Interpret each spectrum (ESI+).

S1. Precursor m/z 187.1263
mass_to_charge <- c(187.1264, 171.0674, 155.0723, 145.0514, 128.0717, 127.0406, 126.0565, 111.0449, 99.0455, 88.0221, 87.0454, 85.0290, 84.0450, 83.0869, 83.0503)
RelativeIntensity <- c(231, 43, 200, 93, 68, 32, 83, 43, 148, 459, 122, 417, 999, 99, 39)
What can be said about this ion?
Tentative composition C9H19N2S+. The call may need more than this one scan. Much of the strong signal is not assigned to this ion. tR 0.3 min.

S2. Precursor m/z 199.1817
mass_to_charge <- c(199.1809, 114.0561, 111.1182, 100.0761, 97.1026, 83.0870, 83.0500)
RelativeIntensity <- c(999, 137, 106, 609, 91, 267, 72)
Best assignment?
Tentative composition C11H23N2O+. Confidence 0.64. tR 0.4 min.
Peaks: 83.0500 = C5H7O+; 100.0761 = C5H10NO+; 199.1809 = precursor

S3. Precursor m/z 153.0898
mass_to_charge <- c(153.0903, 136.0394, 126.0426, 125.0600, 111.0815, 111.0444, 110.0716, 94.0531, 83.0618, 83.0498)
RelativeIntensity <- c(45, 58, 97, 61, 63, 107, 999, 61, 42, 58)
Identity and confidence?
C9H13O2+; most likely C9H12O2 as [M+H]+. No structure assigned. tR 0.4 min.

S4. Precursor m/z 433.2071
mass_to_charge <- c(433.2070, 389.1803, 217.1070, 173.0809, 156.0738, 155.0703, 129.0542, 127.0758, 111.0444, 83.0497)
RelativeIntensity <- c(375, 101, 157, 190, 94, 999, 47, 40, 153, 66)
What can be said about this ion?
[M+H]+ of C20H32O10; best candidate, uncertain: 1,4,7,14,17,20-hexaoxacyclohexacosane-8,13,21,26-tetrone, O=C1CCCCC(=O)OCCOCCOC(=O)CCCCC(=O)OCCOCCO1. Likely class: Carboxylic acids and derivatives. Confidence 0.67. tR 0.4 min.
Candidates for C20H32O10 [M+H]+, with the chance of each: 1,4,7,14,17,20-hexaoxacyclohexacosane-8,13,21,26-tetrone, O=C1CCCCC(=O)OCCOCCOC(=O)CCCCC(=O)OCCOCCO1, p=0.67; something else, p=0.33
Peaks: 83.0497 = C5H7O+; 111.0444 = C6H7O2+; 127.0758 = C7H11O2+; 129.0542 = C6H9O3+; 155.0703 = C8H11O3+; 173.0809 = C8H13O4+; 217.1070 = C10H17O5+; 389.1803 = C18H29O9+; 433.2070 = precursor

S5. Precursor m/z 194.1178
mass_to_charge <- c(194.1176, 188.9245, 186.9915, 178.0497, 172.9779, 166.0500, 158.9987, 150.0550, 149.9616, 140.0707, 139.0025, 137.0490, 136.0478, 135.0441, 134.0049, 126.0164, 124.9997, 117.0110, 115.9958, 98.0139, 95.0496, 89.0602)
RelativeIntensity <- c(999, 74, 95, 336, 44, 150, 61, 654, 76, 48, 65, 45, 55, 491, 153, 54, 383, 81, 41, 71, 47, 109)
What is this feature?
Composition C11H16NO2+; not identified further. A better scan would help confirm this. tR 0.5 min.

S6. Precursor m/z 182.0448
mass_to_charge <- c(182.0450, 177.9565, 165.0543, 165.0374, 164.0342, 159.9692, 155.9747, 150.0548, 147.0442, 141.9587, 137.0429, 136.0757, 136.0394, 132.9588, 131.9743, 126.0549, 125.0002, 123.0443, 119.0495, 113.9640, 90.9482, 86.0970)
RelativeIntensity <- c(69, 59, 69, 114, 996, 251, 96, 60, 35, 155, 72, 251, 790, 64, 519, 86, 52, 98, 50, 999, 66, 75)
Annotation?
Likely DIBOA, O=C1C(O)Oc2ccccc2N1O (C8H7NO4, [M+H]+). Much of the strong signal is not assigned to this ion. tR 0.5 min.

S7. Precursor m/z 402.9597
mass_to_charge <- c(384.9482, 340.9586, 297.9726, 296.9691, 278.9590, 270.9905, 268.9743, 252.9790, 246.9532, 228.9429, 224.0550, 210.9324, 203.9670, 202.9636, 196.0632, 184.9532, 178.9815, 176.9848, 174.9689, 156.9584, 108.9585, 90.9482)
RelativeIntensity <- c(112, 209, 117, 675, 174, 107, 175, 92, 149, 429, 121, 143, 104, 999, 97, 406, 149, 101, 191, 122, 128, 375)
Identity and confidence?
Reads as inorganic or metal-containing ion. Confidence 0.80. tR 0.6 min.

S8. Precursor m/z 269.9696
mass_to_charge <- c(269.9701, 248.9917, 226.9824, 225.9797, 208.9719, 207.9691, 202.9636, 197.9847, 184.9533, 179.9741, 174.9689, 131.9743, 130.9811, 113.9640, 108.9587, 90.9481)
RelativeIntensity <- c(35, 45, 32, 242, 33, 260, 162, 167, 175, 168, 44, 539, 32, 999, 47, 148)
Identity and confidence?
Reads as inorganic or metal-containing ion. Confidence 0.80. tR 0.6 min.

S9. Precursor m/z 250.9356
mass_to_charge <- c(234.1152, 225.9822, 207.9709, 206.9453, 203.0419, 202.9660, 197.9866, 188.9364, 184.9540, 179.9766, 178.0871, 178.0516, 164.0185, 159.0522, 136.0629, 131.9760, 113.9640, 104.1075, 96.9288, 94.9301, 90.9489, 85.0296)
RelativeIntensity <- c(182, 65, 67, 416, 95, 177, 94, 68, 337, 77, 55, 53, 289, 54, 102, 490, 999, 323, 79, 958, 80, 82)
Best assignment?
Reads as inorganic or metal-containing ion. Confidence 0.80. tR 0.6 min.

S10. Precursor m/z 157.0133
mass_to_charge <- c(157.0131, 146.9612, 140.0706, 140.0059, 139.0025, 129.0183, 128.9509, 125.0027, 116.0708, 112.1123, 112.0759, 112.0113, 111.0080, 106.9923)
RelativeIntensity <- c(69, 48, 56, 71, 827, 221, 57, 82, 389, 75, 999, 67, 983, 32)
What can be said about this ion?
Composition C6H5O5+; not identified further. Confidence 1.00. tR 0.6 min.
Candidates, with the chance of each: Citric acid, O=C(O)CC(O)(CC(=O)O)C(=O)O as [M+H-2H2O]+, p=0.30; 2-(2,5-dioxofuran-3-yl)acetic acid, O=C(O)CC1=CC(=O)OC1=O as [M+H]+, p=0.17; 2,6-dioxo-3H-pyran-5-carboxylic acid, O=C1CC=C(C(=O)O)C(=O)O1 as [M+H]+, p=0.09; O=C1C=C(C(=O)O)CC(=O)O1 as [M+H]+, p=0.08; 2-(3-hydroxy-5-oxofuran-2-ylidene)acetic acid, O=C(O)C=C1OC(=O)C=C1O as [M+H]+, p=0.03; something else, p=0.33
Peaks: 111.0080 = C5H3O3+; 129.0183 = C5H5O4+; 157.0131 = precursor

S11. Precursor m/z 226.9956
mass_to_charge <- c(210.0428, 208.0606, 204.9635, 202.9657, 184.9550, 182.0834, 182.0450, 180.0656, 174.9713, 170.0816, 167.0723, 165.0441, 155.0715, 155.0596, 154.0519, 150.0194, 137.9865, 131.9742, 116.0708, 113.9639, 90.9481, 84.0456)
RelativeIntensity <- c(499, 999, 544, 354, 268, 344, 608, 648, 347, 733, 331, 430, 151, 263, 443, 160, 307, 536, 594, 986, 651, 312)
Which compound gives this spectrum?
Tentative composition C7H8KO6+. Another ion of the same compound would help confirm this. Much of the strong signal is not assigned to this ion. tR 0.6 min.

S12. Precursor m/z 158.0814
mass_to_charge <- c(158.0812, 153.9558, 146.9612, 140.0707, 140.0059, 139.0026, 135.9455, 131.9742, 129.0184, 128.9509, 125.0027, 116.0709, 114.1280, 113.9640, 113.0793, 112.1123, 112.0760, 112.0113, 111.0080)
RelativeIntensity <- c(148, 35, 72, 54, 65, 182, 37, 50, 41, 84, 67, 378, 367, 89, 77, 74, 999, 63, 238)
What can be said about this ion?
Tentatively N-acetylproline, CC(=O)N1CCCC1C(=O)O or a related isomer (C7H11NO3, [M+H]+). Confidence 0.52. tR 0.6 min.
Candidates for C7H11NO3 [M+H]+, with the chance of each: N-acetylproline, CC(=O)N1CCCC1C(=O)O, p=0.49; something else, p=0.51
Peaks: 112.0760 = C6H10NO+; 116.0709 = C5H10NO2+; 140.0707 = C7H10NO2+; 158.0812 = precursor

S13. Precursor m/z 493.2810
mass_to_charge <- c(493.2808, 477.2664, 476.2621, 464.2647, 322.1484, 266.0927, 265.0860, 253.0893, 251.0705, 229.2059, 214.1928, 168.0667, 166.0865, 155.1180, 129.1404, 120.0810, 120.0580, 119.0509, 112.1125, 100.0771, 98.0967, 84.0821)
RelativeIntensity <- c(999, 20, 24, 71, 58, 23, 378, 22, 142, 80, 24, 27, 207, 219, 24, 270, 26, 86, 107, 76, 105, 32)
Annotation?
Tentative composition C28H37N4O4+. Confidence 0.56. tR 0.6 min.
Candidates for C28H36N4O4 [M+H]+, with the chance of each: O=C1C2c3cc(ccc3OC2c2ccc(O)cc2)C2CC(O)=NCCCN1CCCCNCCCN2, p=0.19; O=C1CC2NCCCNCCCCN(CCCN1)C(=O)C=Cc1ccc(O)c(c1)Oc1ccc2cc1, p=0.12; something else, p=0.69
Peaks: 98.0967 = C6H12N+; 112.1125 = C7H14N+; 120.0810 = C8H10N+; 155.1180 = C8H15N2O+; 166.0865 = C9H12NO2+; 168.0667 = C8H10NO3+; 251.0705 = C16H11O3+; 265.0860 = C17H13O3+; 266.0927 = C15H12N3O2+; 493.2808 = precursor

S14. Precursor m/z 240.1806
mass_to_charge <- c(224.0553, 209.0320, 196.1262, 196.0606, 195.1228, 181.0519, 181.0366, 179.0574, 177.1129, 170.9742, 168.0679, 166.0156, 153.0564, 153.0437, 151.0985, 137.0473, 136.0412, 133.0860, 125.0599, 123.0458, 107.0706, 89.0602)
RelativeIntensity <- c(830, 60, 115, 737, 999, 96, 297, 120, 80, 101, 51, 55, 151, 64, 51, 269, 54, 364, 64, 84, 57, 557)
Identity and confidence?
C10H26NO5+; most likely C10H22O5 as [M+NH4]+. No structure assigned. Much of the strong signal is not assigned to this ion. tR 0.6 min.

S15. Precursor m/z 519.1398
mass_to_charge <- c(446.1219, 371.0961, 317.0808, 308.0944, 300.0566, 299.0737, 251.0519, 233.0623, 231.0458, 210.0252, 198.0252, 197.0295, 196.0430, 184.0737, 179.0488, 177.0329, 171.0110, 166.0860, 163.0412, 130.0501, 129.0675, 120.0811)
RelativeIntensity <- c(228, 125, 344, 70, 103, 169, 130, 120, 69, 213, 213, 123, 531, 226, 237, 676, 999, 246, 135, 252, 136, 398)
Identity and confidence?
C19H27N4O11S+; most likely C19H26N4O11S as [M+H]+. No structure assigned. Confidence 0.79. tR 0.6 min.
Peaks: 120.0811 = C8H10N+; 130.0501 = C5H8NO3+; 166.0860 = C9H12NO2+; 171.0110 = C7H7O3S+; 184.0737 = C9H12O4+•; 196.0430 = C9H10NO2S+; 197.0295 = C5H9O8+; 198.0252 = C4H8NO8+; 210.0252 = C5H8NO8+; 231.0458 = C4H11N2O9+; 233.0623 = C4H13N2O9+; 251.0519 = C7H11N2O8+; 300.0566 = C8H14NO11+; 308.0944 = C6H18N3O11+; 317.0808 = C12H17N2O6S+; 371.0961 = C14H17N3O9+•; 446.1219 = C17H24N3O9S+

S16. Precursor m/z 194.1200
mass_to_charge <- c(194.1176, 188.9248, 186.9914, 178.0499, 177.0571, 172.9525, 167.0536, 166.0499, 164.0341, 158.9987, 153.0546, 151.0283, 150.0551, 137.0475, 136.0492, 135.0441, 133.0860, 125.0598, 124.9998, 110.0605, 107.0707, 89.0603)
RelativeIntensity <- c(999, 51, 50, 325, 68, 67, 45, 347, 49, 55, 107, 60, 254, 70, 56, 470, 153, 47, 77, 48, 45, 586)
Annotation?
C11H16NO2+; most likely C11H15NO2 as [M+H]+. No structure assigned. Confidence 0.84. tR 0.6 min.
Peaks: 110.0605 = C6H8NO+; 125.0598 = C7H9O2+; 135.0441 = C8H7O2+; 150.0551 = C8H8NO2+; 194.1176 = precursor

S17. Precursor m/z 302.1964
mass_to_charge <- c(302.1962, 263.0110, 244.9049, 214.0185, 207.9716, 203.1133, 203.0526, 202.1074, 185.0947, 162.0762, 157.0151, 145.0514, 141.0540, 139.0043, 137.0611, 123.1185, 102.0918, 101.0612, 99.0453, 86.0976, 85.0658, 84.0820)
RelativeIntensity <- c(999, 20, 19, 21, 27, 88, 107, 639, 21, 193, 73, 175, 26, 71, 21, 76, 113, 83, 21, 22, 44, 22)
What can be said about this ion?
Tentative composition C15H28NO5+. A better scan would help confirm this. Confidence 0.81. tR 0.7 min.
Peaks: 85.0658 = C5H9O+; 102.0918 = C5H12NO+; 141.0540 = C7H9O3+; 162.0762 = C6H12NO4+; 202.1074 = C9H16NO4+; 302.1962 = precursor

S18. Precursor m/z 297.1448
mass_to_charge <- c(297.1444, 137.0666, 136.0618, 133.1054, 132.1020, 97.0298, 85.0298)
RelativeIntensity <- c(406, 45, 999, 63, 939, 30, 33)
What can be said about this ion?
Tentative composition C14H21N2O5+. A better scan would help confirm this. tR 0.7 min.

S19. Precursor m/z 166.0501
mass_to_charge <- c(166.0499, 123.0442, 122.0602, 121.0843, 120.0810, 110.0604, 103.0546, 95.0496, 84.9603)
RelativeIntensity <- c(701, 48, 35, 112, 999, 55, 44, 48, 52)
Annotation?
Tentative composition C8H8NO3+. A better scan would help confirm this. Much of the strong signal is not assigned to this ion. tR 0.7 min.

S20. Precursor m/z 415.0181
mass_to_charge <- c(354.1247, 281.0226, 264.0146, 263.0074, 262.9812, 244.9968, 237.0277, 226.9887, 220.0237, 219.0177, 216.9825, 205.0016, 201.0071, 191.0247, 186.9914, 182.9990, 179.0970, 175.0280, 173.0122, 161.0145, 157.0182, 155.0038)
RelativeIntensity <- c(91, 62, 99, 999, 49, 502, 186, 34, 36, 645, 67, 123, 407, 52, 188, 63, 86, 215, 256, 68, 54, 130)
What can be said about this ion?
Reads as metal adduct ion. Confidence 0.69. tR 0.7 min.

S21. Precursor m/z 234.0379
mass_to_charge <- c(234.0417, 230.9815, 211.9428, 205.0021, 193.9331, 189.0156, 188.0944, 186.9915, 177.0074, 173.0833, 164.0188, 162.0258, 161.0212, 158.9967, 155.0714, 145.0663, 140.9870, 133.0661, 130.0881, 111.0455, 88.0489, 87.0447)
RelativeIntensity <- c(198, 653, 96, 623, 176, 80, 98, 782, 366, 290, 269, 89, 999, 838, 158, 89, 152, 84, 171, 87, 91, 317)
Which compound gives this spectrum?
Tentative composition C9H9NNaO5+. Another ion of the same compound would help confirm this. Much of the strong signal is not assigned to this ion. tR 0.7 min.

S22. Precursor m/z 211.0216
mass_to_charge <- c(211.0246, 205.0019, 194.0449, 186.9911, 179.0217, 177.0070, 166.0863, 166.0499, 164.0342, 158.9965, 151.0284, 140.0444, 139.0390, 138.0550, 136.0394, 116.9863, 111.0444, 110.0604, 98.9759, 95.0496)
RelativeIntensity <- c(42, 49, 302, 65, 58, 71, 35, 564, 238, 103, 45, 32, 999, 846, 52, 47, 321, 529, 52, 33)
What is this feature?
Composition C7H8NaO6+; not identified further. Another ion of the same compound would help confirm this. Much of the strong signal is not assigned to this ion. tR 0.7 min.

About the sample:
Sample origin: Zea mays
Acquired on: Q-Exactive
Sample metadata: method: Q-Exactive LC-MS/MS; health: infected
Data set: 3D-Maize I
